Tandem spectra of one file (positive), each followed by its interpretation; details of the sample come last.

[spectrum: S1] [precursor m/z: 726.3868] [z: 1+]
150.0916 100.00 [C9H12NO+]
344.1730 65.92 [C17H22N5O3+]
126.0916 49.95 [C7H12NO+]
343.1663 47.61 [C19H23N2O4+]
309.1239 44.56 [C18H17N2O3+]
416.1974 31.27 [C25H26N3O3+]
180.1022 29.59 [C10H14NO2+]
154.0867 28.20 [C8H12NO2+]
275.1755 27.27 [C16H23N2O2+]
83.0857 22.63 [C6H11+]
55.0548 20.28 [C4H7+]
265.1339 15.36 [C17H17N2O+]
291.1130 13.93 [C18H15N2O2+]
108.0810 13.65 [C7H10N+]
420.2280 12.41 [C25H30N3O3+]
345.1745 10.39
263.1181 10.27 [C17H15N2O+]
311.1396 10.25 [C18H19N2O3+]
151.0948 10.02
310.1279 9.11
284.1506 8.33
542.2836 7.40
458.2096 7.35
223.1232 7.07 [C15H15N2+]
541.2825 6.90 [C32H37N4O4+ loss of C9H15NO3]
168.1023 6.86 [C9H14NO2+]
621.6947 6.76
251.1168 6.60
$$$$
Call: Ion formula probably C41H52N5O7+. Confidence 0.54. Observed at 255 s.

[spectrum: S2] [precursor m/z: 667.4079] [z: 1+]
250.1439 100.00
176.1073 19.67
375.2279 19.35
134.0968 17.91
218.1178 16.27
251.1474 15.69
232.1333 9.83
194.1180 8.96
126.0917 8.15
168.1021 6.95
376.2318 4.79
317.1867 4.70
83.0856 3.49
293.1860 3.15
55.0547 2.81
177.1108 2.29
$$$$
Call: By mass alone: 134.0968 C9H12N+, 126.0917 C7H12NO+. No formula scored well. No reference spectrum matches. Observed at 261 s.

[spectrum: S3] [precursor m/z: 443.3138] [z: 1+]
151.0755 100.00 [C9H11O2+]
443.3141 66.89 [C28H43O4+ precursor]
191.1070 43.07 [C12H15O2+]
149.0964 18.32 [C10H13O+]
109.1015 18.24 [C8H13+]
95.0856 12.71 [C7H11+]
81.0701 12.41 [C6H9+]
152.0789 8.29
93.0699 7.75 [C7H9+]
189.1279 7.70 [C13H17O+]
425.3063 7.61 [C28H41O3+ loss of H2O]
133.1016 7.41 [C10H13+]
177.0913 6.79 [C11H13O2+]
69.0702 6.70 [C5H9+]
205.1225 6.35 [C13H17O2+]
107.0857 6.18 [C8H11+]
83.0857 5.83 [C6H11+]
125.0964 5.78 [C8H13O+]
99.0805 5.59 [C6H11O+]
165.0910 5.41 [C10H13O2+]
192.1103 5.14
99.0440 5.13 [C5H7O2+]
145.1015 5.10 [C11H13+]
175.1123 5.00 [C12H15O+]
123.1171 4.92 [C9H15+]
119.0857 4.61 [C9H11+]
135.0808 4.48 [C9H11O+]
131.0858 4.48 [C10H11+]
$$$$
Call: C28H43O4+; most likely C28H42O4 as [M+H]+. No structure assigned. Class: Prenol lipids. Confidence 0.71. Observed at 270 s.

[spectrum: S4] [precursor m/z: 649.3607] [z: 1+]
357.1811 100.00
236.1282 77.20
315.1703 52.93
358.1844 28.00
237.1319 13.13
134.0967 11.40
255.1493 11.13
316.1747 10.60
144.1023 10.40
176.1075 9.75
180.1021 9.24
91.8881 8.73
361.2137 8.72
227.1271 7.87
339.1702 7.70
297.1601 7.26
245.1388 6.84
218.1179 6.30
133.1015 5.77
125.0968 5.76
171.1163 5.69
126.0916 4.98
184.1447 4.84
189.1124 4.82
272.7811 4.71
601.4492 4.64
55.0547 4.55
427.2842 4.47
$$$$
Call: By mass alone: 144.1023 C7H14NO2+, 134.0967 C9H12N+, 133.1015 C10H13+, 125.0968 C8H13O+. No formula scored well. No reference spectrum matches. Observed at 271 s.

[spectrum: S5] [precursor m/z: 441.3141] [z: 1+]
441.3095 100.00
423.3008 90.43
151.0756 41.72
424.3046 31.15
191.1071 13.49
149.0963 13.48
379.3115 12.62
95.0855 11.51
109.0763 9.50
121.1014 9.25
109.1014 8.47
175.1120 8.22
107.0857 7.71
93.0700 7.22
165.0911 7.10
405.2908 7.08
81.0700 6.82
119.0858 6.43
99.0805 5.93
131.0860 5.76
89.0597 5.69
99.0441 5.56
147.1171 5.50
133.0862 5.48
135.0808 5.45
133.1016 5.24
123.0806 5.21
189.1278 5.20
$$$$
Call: By mass alone: 149.0963 C10H13O+, 147.1171 C11H15+, 135.0808 C9H11O+, 133.1016 C10H13+, 133.0862 C6H13O3+, 131.0860 C10H11+, 123.0806 C8H11O+, 121.1014 C9H13+, 119.0858 C9H11+, 109.1014 C8H13+, 109.0763 C6H9N2+, 107.0857 C8H11+, 99.0805 C6H11O+, 99.0441 C5H7O2+, 95.0855 C7H11+, 93.0700 C7H9+, 89.0597 C4H9O2+, 81.0700 C6H9+. No formula scored well. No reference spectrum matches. Observed at 272 s.

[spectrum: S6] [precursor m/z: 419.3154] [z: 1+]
180.1021 100.00
95.0857 83.06 [C7H11+]
383.2950 79.74 [C26H39O2+ loss of 2 H2O]
367.2998 61.87
385.3105 56.84
81.0701 51.71 [C6H9+]
147.1172 49.17 [C11H15+]
145.1016 47.07 [C11H13+]
109.1014 46.85 [C8H13+]
107.0857 46.75 [C8H11+]
403.2953 43.19
133.1015 42.80 [C10H13+]
365.2841 42.24 [C26H37O+ loss of 3 H2O]
213.1637 39.43 [C16H21+]
295.1444 37.99
121.1014 33.50 [C9H13+]
93.0700 32.59 [C7H9+]
215.1795 32.42 [C16H23+]
114.0915 31.71
231.1746 29.54 [C16H23O+ loss of C10H20O3]
151.0755 29.42 [C9H11O2+]
125.0963 28.98 [C8H13O+]
69.0702 28.25 [C5H9+]
161.1327 28.08 [C12H17+]
135.1172 27.29 [C10H15+]
119.0858 27.27 [C9H11+]
113.0963 26.68 [C7H13O+]
159.1167 26.22 [C12H15+]
$$$$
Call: Ion formula probably C26H43O4+. Confidence 0.81. Observed at 273 s.

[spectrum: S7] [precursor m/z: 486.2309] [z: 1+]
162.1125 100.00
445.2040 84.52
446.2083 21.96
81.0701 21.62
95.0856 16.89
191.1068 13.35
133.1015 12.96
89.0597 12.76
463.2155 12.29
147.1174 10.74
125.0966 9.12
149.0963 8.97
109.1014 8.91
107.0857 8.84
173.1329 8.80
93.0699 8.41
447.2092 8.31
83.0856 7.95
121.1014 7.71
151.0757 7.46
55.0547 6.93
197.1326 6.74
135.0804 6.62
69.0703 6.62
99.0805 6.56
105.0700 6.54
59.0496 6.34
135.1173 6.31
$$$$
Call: Tentative formulas, best first: C27H36NO5S+ (90% of fragment height). Assuming C27H36NO5S+: peaks explained: 445.2040 C25H33O5S+, 197.1326 C15H17+, 191.1068 C12H15O2+, 173.1329 C13H17+, 162.1125 C7H16NO3+, 151.0757 C9H11O2+, 149.0963 C10H13O+, 147.1174 C11H15+, 135.1173 C10H15+, 135.0804 C9H11O+, 133.1015 C10H13+, 125.0966 C8H13O+, 121.1014 C9H13+, 109.1014 C8H13+, 107.0857 C8H11+, 105.0700 C8H9+, 99.0805 C6H11O+, 95.0856 C7H11+, 93.0699 C7H9+, 83.0856 C6H11+, 81.0701 C6H9+, 69.0703 C5H9+, 59.0496 C3H7O+, 55.0547 C4H7+. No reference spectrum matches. Observed at 282 s.

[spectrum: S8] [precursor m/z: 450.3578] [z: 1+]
397.3105 100.00 [C27H41O2+ loss of 2 H2O + NH3]
415.3210 73.29 [C27H43O3+ loss of H2O + NH3]
109.1014 55.52 [C8H13+]
81.0701 54.49 [C6H9+]
213.1640 43.31 [C16H21+]
379.2997 42.58 [C27H39O+ loss of H9NO3]
398.3138 41.58
147.1172 34.62 [C11H15+]
95.0857 31.59 [C7H11+]
231.1745 29.52 [C16H23O+]
371.2586 28.69
325.2525 25.12
93.0699 22.95 [C7H9+]
416.3238 22.02
241.1953 21.41 [C18H25+]
159.1170 21.07 [C12H15+]
259.2058 21.03 [C18H27O+ loss of C9H21NO3]
145.1014 20.69 [C11H13+]
372.2615 20.34
107.0858 20.21 [C8H11+]
161.1328 19.18 [C12H17+]
121.1015 17.80 [C9H13+]
119.0858 16.21 [C9H11+]
69.0703 15.55 [C5H9+]
380.3038 15.27
229.1589 15.06 [C16H21O+]
123.1171 14.50 [C9H15+]
157.1015 14.49 [C12H13+]
$$$$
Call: C27H48NO4+; most likely C27H44O4 as [M+NH4]+. No structure assigned. Confidence 0.75. Observed at 289 s.
Ranked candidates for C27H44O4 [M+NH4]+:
- Calcitetrol, C=C1C(=CC=C2CCCC3(C)C2CCC3C(C)CCC(O)C(C)(C)O)CC(O)CC1O (25%)
- none of these (75%)

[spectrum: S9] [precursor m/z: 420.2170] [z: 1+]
135.0444 100.00 [C8H7O2+]
121.0651 71.34 [C8H9O+]
133.1016 19.34 [C10H13+]
255.1384 13.10 [C17H19O2+ loss of C9H11NO2]
91.0543 12.34 [C7H7+]
138.0920 8.06 [C8H12NO+]
136.0476 7.97
135.1172 7.54 [C10H15+]
93.0700 7.31 [C7H9+]
164.0708 5.84 [C9H10NO2+]
81.0701 5.50 [C6H9+]
90.9767 5.01
173.0600 4.87 [C11H9O2+]
187.0760 4.75 [C12H11O2+]
131.0496 4.60 [C9H7O+]
161.0598 4.59 [C10H9O2+]
151.0757 4.12 [C9H11O2+]
107.0857 4.07 [C8H11+]
95.0856 3.75
122.0684 3.37
105.0701 3.31
149.0237 3.22
161.0963 3.13
191.1073 2.65
109.1015 2.63
159.0440 2.51
80.9481 2.49
177.0912 2.39
$$$$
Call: Ion formula probably C26H30NO4+. Confidence 0.59. Observed at 320 s.

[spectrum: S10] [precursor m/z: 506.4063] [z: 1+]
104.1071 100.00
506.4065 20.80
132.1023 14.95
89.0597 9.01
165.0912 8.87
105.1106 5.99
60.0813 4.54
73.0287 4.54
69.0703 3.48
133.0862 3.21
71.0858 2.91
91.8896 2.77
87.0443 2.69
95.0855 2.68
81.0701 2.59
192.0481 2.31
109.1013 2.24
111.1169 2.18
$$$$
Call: Tentative formulas, best first: C27H56NO7+ (85% of fragment height). Assuming C27H56NO7+: fragment formulas: 165.0912 C10H13O2+, 73.0287 C3H5O2+. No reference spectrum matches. Observed at 322 s.

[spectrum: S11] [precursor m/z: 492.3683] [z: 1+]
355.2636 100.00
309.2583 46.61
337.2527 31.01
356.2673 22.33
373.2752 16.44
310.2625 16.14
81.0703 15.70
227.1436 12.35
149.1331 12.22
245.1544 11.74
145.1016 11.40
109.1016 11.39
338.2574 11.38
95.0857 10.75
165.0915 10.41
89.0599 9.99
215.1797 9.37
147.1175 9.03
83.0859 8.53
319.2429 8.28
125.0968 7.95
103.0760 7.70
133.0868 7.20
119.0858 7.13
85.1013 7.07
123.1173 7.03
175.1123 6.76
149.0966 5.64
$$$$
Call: C29H50NO5+; most likely C29H46O5 as [M+NH4]+. No structure assigned. Much of the strong signal is not assigned to this ion. Observed at 377 s.

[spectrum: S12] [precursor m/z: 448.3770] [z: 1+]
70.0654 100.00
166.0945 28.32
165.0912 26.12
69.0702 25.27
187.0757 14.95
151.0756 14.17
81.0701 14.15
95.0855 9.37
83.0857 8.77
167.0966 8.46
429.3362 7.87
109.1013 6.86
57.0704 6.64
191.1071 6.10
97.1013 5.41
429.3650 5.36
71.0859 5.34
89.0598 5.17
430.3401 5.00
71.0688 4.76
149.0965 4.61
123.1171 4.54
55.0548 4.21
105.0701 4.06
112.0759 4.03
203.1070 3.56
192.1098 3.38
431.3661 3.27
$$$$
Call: By mass alone: 151.0756 C9H11O2+, 109.1013 C8H13+, 97.1013 C7H13+, 95.0855 C7H11+, 89.0598 C4H9O2+, 83.0857 C6H11+, 81.0701 C6H9+, 71.0859 C5H11+, 70.0654 C4H8N+, 69.0702 C5H9+, 57.0704 C4H9+. No formula scored well. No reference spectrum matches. Observed at 410 s.

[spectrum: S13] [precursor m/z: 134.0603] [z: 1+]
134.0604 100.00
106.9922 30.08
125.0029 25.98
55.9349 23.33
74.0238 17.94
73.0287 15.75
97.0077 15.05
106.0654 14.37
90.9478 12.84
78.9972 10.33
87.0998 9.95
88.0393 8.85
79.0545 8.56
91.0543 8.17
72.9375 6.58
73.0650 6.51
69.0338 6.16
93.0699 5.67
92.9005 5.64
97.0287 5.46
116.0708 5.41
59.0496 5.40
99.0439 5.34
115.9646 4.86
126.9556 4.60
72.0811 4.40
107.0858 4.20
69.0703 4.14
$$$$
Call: Ion formula probably C8H8NO+. The call may need more than this one scan. Much of the strong signal is not assigned to this ion. Observed at 534 s.

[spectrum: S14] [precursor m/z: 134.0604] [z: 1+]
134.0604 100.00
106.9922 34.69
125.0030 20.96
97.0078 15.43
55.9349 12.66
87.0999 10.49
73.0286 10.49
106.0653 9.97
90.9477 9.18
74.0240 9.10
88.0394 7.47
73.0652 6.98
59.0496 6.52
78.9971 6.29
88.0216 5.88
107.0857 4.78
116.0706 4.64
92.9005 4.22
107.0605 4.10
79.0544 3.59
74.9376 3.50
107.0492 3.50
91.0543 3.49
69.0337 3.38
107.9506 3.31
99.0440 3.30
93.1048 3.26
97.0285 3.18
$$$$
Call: Ion formula probably C8H8NO+. The call may need more than this one scan. Observed at 557 s.

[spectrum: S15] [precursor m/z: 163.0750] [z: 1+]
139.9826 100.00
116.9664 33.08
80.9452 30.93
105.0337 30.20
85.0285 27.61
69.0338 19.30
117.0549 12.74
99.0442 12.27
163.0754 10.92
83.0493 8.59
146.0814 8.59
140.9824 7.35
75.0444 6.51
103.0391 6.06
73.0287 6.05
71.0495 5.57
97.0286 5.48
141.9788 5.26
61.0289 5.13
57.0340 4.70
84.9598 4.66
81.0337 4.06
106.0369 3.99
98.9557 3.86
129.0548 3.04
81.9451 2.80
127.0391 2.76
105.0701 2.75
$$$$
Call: Ion formula probably C10H11O2+. May be an in-source fragment. Much of the strong signal is not assigned to this ion. Observed at 595 s.

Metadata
Sample origin: Homo sapiens
Mass spectrometer: Q Exactive
Study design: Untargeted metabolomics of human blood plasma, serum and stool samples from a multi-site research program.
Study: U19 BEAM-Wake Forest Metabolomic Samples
Tags: Serum, Plasma, Fecal
